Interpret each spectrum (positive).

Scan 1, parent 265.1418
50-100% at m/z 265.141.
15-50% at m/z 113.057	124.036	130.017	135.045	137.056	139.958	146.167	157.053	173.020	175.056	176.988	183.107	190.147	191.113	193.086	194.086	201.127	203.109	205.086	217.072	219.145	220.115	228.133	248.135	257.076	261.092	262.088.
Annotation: Best ion formula, uncertain: C15H21O4+. This scan alone may not settle the call. Some main peaks are unassigned, so the spectrum may be mixed. It comes off at 2.5 min.

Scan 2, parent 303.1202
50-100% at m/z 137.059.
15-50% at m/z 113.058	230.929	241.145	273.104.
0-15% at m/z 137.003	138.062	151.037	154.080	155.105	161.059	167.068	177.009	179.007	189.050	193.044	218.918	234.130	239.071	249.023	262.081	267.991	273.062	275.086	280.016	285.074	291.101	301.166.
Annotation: Likely formula C17H18O5 ([M+H]+, ion C17H19O5+). This scan alone may not settle the call. It comes off at 2.1 min.
Assigned peaks: 239.071: C15H11O3+ (loss of C2H8O2); 161.059: C10H9O2+ (loss of C7H10O3); 137.059: C8H9O2+ (loss of C9H10O3); 113.058: C6H9O2+ (loss of C11H10O3)

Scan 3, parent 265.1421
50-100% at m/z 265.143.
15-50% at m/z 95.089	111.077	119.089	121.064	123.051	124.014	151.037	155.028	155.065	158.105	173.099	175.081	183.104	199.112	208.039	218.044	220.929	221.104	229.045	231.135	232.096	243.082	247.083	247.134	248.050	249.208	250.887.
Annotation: Best ion formula, uncertain: C15H21O4+. This scan alone may not settle the call. Some main peaks are unassigned, so the spectrum may be mixed. It comes off at 2.1 min.

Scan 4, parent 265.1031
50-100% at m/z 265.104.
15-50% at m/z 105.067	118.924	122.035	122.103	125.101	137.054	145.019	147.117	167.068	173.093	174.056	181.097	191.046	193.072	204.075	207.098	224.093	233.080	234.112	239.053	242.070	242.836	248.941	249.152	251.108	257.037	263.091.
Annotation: Best ion formula, uncertain: C12H18NaO5+. This ion alone may not settle the call. It comes off at 2.4 min.

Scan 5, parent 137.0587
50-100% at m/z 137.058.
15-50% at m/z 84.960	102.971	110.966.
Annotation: Best ion formula, uncertain: C8H9O2+. This scan alone may not settle the call. It comes off at 2.2 min.

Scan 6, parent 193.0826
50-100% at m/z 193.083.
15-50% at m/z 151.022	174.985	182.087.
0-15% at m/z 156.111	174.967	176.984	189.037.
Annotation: Best ion formula, uncertain: C9H14NaO3+. This scan alone may not settle the call. It comes off at 2.4 min.

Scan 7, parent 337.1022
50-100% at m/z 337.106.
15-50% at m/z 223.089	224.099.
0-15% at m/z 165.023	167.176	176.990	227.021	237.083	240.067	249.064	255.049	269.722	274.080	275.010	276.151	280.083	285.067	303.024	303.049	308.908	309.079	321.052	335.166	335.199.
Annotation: Best ion formula, uncertain: C18H18NaO5+. This ion alone may not settle the call. Some main peaks are unassigned, so the spectrum may be mixed. It comes off at 2.0 min.

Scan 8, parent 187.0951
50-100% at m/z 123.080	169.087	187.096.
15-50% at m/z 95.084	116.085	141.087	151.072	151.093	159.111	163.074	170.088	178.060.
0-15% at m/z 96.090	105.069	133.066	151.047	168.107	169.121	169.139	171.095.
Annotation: Likely formula C9H14O4 ([M+H]+, ion C9H15O4+). It comes off at 2.4 min.

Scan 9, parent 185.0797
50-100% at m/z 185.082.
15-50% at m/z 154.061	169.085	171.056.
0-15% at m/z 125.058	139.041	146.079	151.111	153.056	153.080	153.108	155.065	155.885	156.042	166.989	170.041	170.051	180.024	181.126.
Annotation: The ion is C9H13O4+. This scan alone may not settle the call. It comes off at 2.2 min.

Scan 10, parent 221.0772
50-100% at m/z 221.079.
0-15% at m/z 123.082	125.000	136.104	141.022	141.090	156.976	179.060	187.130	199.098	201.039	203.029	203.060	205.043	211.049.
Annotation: Best ion formula, uncertain: C10H14NaO4+. This ion alone may not settle the call. It comes off at 2.2 min.

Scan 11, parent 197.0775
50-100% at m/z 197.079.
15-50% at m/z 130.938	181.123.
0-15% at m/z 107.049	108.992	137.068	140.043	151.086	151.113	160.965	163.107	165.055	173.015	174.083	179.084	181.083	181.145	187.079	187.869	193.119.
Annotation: Best ion formula, uncertain: C8H14NaO4+. This scan alone may not settle the call. It comes off at 2.6 min.

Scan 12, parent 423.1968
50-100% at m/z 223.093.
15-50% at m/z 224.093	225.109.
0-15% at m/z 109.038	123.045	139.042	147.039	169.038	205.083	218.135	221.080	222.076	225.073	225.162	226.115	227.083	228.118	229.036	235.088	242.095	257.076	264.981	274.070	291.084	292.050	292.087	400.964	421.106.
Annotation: Best ion formula, uncertain: C20H32NaO8+. Class: Macrolides and analogues. It comes off at 2.0 min.
Assigned peaks: 291.084: C13H16NaO6+ (loss of C7H16O2); 225.109: C10H18NaO4+ (loss of C10H14O4); 223.093: C10H16NaO4+; 123.045: C7H7O2+

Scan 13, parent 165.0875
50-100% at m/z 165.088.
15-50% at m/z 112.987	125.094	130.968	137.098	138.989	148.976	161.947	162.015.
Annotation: Best ion formula, uncertain: C8H14NaO2+. This scan alone may not settle the call. It comes off at 2.6 min.

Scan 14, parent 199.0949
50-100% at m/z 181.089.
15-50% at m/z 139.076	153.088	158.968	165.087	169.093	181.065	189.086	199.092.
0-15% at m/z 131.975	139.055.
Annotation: The ion is C10H15O4+. This scan alone may not settle the call. Some main peaks are unassigned, so the spectrum may be mixed. It comes off at 2.3 min.

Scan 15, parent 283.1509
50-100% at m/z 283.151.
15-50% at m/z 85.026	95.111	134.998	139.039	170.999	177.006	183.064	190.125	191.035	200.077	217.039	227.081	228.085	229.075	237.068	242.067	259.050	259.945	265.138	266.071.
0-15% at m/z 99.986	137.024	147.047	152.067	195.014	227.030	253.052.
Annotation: Best ion formula, uncertain: C15H23O5+. This scan alone may not settle the call. Some main peaks are unassigned, so the spectrum may be mixed. It comes off at 2.1 min.

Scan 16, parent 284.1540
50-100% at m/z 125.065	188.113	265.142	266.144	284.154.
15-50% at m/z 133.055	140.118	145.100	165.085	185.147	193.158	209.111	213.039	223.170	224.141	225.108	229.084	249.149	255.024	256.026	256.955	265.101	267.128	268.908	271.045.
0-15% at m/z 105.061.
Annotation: Precursor loses NH3 to 267.128, H2O to 266.144. It comes off at 2.5 min.

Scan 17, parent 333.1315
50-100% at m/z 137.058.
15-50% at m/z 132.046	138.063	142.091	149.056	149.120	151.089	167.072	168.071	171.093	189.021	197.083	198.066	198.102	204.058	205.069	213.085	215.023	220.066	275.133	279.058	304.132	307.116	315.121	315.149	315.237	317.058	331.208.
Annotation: Best ion formula, uncertain: C18H21O6+. This scan alone may not settle the call. Some main peaks are unassigned, so the spectrum may be mixed. It comes off at 2.3 min.

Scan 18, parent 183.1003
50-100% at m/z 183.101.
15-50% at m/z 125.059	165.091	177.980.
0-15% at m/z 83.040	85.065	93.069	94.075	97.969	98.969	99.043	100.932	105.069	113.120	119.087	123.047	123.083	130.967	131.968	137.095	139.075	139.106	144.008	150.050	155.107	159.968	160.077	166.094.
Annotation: Best ion formula, uncertain: C10H15O3+. It comes off at 2.0 min.

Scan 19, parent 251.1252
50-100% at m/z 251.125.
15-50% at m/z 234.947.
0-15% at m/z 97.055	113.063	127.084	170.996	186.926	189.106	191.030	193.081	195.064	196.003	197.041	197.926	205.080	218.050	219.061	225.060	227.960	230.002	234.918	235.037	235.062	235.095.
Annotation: Best ion formula, uncertain: C12H20NaO4+. This scan alone may not settle the call. It comes off at 2.3 min.

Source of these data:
Mass spectrometer: maXis
Study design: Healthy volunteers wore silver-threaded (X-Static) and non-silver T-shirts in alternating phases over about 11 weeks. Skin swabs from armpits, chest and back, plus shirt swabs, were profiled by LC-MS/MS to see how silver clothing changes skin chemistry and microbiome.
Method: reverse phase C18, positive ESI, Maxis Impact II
Run type: blank
Title: Lululemon clothes study
Accession: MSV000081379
